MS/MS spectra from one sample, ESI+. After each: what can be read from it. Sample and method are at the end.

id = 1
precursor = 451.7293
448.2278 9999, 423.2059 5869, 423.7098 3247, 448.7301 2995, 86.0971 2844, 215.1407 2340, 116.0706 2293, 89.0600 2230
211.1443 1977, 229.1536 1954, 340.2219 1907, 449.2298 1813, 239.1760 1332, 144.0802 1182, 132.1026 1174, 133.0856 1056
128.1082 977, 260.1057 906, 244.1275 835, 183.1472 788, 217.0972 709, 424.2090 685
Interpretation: Small ions: 128.1082 C7H14NO+, 116.0706 C5H10NO2+, 89.0600 C4H9O2+, 86.0971 C5H12N+. Possible markers: 89.0600 (polyethylene glycol unit), 86.0971 (leucine or isoleucine immonium). No confident formula. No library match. Observed at 9.2 min.

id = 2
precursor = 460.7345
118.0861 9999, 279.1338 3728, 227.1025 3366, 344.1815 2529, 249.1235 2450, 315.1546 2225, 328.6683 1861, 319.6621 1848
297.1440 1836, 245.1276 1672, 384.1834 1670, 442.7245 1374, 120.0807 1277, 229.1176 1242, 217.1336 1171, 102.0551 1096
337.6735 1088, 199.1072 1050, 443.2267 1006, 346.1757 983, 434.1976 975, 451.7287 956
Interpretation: Losses from the precursor: H2O to 442.7245. Small ions: 118.0861 C5H12NO2+, 102.0551 C4H8NO2+. No confident formula. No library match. Observed at 9.2 min.

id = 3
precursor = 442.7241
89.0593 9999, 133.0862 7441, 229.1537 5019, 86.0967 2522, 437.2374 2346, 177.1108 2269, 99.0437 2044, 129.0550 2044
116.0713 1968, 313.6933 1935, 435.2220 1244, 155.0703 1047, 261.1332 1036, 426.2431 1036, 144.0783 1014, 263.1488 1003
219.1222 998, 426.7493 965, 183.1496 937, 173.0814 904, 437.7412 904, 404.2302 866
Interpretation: Small ions: 116.0713 C5H10NO2+, 89.0593 C4H9O2+, 86.0967 C5H12N+. Possible markers: 89.0593 (polyethylene glycol unit), 86.0967 (leucine or isoleucine immonium). No confident formula. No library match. Observed at 9.2 min.

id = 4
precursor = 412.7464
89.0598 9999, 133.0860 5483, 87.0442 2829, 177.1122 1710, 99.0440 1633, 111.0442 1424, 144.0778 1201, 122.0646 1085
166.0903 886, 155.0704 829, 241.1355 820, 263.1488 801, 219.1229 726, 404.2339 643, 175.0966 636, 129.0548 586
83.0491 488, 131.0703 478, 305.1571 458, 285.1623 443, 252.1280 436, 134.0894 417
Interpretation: Small ions: 89.0598 C4H9O2+, 87.0442 C4H7O2+. Possible markers: 89.0598 (polyethylene glycol unit). No confident formula. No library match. Observed at 9.2 min.

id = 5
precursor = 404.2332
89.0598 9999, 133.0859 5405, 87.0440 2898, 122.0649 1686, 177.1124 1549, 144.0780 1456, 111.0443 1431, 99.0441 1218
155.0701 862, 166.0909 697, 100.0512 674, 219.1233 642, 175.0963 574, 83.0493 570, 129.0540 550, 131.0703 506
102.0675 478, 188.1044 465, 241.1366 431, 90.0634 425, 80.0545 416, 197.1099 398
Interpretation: Small ions: 89.0598 C4H9O2+, 87.0440 C4H7O2+. Possible markers: 89.0598 (polyethylene glycol unit). No confident formula. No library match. Observed at 9.2 min.

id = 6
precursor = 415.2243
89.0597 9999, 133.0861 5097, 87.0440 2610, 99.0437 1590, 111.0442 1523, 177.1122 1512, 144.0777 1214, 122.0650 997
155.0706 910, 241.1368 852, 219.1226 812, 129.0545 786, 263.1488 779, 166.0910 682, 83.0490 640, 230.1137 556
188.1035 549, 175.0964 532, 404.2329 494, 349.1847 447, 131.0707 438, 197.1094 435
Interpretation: Small ions: 89.0597 C4H9O2+, 87.0440 C4H7O2+. Possible markers: 89.0597 (polyethylene glycol unit). Candidate ion formulas, none certain: C21H36O6P+ (score 0.32, explains 90%). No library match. Observed at 9.2 min.

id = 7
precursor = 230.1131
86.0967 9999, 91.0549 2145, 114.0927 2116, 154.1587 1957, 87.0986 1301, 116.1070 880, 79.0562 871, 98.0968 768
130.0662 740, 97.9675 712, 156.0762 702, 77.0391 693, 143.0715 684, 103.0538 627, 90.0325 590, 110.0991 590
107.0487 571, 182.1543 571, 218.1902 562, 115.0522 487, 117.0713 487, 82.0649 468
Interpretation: Small ions: 114.0927 C6H12NO+, 98.0968 C6H12N+, 86.0967 C5H12N+. Possible markers: 86.0967 (leucine or isoleucine immonium). Candidate ion formulas, none certain: C9H16N3O4+ (score 0.23, explains 61%). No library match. Observed at 9.1 min.

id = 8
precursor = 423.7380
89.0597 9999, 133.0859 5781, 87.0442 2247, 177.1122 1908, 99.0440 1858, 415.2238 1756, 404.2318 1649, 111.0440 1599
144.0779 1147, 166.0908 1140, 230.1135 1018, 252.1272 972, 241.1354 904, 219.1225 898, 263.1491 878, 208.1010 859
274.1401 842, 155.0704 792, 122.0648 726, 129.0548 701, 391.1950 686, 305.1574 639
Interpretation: Small ions: 89.0597 C4H9O2+, 87.0442 C4H7O2+. Possible markers: 89.0597 (polyethylene glycol unit). No confident formula. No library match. Observed at 9.2 min.

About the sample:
Organism or sample type: Xenorhabdus eapokensis
Acquired on: impact
Extract: n-butanol extract of XAD-16 resin
Material: bacterial culture extract
Method: UPLC-ESI-qTOF Impact II, positive mode
Project: Xenorhabdus eapokensis
MassIVE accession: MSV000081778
